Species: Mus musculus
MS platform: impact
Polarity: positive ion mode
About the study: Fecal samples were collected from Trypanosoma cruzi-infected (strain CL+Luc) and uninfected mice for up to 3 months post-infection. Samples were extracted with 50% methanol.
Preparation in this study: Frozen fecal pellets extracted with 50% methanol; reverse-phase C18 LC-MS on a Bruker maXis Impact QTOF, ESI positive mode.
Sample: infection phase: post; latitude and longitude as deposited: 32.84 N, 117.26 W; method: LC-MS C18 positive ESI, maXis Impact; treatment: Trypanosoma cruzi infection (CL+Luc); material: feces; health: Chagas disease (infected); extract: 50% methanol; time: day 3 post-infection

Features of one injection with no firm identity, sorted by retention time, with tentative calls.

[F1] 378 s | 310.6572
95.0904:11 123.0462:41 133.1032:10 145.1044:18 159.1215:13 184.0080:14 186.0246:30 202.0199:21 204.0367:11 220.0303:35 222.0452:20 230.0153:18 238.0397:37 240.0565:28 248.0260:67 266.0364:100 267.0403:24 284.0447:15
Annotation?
No formula scored well. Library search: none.

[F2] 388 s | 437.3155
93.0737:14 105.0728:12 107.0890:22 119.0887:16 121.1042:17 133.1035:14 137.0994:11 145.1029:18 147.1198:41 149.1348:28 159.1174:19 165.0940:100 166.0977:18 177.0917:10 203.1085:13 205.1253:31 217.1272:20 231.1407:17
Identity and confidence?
Fragments with one fitting formula: 149.1348 C11H17+, 145.1029 C11H13+. No formula scored well. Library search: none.

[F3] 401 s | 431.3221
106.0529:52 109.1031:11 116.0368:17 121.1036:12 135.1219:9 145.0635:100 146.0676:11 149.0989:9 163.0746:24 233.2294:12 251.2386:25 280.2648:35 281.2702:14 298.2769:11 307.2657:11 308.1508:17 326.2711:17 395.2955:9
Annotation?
Fragments with one fitting formula: 109.1031 C8H13+. No formula scored well. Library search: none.

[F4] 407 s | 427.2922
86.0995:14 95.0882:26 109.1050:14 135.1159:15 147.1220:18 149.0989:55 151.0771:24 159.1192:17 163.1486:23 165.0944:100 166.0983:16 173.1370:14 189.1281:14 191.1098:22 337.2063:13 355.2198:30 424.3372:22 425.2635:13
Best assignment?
No formula scored well. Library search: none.

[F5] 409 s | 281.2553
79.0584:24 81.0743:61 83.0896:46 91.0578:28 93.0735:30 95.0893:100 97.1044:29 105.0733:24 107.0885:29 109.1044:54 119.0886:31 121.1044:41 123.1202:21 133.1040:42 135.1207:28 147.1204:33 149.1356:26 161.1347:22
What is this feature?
No formula scored well. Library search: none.

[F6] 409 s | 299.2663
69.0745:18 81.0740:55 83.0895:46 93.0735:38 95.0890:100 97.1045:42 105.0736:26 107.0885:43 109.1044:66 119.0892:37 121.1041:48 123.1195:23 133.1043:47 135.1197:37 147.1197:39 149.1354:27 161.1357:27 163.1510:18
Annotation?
No formula scored well. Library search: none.

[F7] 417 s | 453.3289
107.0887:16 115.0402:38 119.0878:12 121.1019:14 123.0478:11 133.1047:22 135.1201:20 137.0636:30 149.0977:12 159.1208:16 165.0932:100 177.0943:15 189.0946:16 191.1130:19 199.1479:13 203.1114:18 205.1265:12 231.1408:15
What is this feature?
Fragments with one fitting formula: 121.1019 C9H13+. No formula scored well. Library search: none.

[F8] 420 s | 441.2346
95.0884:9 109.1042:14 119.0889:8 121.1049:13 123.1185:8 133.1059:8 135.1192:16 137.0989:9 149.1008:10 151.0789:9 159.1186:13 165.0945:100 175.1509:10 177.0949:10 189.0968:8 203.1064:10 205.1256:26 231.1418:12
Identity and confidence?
Fragments with one fitting formula: 159.1186 C12H15+, 123.1185 C9H15+. No formula scored well. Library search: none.

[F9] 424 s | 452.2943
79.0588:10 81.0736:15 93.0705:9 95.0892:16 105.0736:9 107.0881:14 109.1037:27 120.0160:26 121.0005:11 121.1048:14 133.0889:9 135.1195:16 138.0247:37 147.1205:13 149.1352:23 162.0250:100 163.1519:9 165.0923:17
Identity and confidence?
Fragments with one fitting formula: 93.0705 C7H9+. No formula scored well. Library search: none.

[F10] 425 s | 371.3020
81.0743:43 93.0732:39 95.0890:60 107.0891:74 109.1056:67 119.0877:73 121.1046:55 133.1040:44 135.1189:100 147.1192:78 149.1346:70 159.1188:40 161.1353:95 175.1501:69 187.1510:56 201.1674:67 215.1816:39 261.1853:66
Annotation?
Fragments with one fitting formula: 159.1188 C12H15+, 149.1346 C11H17+, 135.1189 C10H15+. No formula scored well. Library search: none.

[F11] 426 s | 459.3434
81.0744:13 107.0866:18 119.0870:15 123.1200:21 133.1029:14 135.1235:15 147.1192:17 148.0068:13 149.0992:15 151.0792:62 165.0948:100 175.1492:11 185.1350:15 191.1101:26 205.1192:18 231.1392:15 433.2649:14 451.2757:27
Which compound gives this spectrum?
Fragments with one fitting formula: 133.1029 C10H13+, 119.0870 C9H11+, 107.0866 C8H11+. No formula scored well. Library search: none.

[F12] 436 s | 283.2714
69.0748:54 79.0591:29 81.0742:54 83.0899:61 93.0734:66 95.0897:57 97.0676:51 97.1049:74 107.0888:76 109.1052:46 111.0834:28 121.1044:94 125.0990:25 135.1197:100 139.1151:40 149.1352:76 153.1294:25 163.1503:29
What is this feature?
No formula scored well. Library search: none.

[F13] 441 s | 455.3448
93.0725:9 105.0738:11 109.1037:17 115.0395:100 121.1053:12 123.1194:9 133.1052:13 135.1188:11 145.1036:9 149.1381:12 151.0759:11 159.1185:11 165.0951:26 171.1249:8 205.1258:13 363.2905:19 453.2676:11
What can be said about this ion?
Fragments with one fitting formula: 159.1185 C12H15+, 135.1188 C10H15+. No formula scored well. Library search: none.

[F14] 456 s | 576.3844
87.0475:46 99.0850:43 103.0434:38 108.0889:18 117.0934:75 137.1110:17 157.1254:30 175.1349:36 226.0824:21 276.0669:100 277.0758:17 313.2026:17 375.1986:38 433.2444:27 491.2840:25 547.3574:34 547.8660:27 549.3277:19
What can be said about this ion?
No formula scored well. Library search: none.

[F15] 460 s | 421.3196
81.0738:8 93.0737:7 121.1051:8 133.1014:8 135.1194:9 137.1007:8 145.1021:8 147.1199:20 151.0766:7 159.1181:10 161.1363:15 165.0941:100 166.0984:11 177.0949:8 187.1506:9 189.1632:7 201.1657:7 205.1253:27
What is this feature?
Fragments with one fitting formula: 159.1181 C12H15+, 145.1021 C11H13+. No formula scored well. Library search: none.

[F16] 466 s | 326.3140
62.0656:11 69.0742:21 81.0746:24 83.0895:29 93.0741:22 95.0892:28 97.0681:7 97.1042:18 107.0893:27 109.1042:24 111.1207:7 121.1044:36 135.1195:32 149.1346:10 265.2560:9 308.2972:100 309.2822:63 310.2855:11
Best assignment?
No formula scored well. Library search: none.

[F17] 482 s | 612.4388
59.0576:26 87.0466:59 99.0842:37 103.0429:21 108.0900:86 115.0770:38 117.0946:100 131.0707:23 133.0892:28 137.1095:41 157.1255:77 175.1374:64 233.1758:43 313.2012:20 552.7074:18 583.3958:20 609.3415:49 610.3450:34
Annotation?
Fragments with one fitting formula: 137.1095 C8H13N2+, 115.0770 C6H11O2+. No formula scored well. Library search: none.

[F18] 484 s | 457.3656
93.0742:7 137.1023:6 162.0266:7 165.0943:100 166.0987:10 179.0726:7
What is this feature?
Best ion formula, uncertain: C30H49O3+. This scan alone may not settle the call.

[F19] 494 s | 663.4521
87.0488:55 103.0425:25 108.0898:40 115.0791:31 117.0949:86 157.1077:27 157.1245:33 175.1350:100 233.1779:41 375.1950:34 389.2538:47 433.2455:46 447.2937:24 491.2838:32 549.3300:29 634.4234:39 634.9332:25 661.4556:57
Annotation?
Fragments with one fitting formula: 157.1245 C9H17O2+. No formula scored well. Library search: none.

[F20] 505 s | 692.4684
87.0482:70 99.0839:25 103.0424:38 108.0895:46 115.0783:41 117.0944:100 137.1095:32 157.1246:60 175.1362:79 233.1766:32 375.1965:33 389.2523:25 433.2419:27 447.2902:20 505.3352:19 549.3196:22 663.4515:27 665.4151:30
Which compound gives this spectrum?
Fragments with one fitting formula: 157.1246 C9H17O2+, 137.1095 C8H13N2+. No formula scored well. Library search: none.

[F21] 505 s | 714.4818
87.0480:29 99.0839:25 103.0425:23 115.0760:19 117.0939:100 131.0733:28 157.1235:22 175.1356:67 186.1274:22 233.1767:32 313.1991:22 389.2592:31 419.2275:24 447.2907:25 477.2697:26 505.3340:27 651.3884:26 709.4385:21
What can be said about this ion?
No formula scored well. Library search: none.

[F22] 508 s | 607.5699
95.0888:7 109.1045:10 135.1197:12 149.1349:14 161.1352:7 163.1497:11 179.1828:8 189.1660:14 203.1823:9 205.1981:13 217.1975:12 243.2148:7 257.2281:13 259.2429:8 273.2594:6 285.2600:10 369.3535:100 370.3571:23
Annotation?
Fragments with one fitting formula: 163.1497 C12H19+, 149.1349 C11H17+. No formula scored well. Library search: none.

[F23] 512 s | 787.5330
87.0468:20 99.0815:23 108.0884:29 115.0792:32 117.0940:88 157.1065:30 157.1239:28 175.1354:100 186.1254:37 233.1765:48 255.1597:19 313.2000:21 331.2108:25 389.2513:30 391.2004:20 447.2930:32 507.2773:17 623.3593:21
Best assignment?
No formula scored well. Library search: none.

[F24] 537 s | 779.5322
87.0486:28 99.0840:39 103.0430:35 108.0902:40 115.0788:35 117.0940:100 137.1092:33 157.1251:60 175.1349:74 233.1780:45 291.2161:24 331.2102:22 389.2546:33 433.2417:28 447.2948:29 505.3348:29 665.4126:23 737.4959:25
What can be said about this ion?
Fragments with one fitting formula: 137.1092 C8H13N2+. No formula scored well. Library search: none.

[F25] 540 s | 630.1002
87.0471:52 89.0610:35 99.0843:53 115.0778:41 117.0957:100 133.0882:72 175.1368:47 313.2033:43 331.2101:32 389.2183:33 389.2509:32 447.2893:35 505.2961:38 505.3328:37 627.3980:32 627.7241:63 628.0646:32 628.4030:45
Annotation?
Likely siloxane background ion. This scan alone may not settle the call.
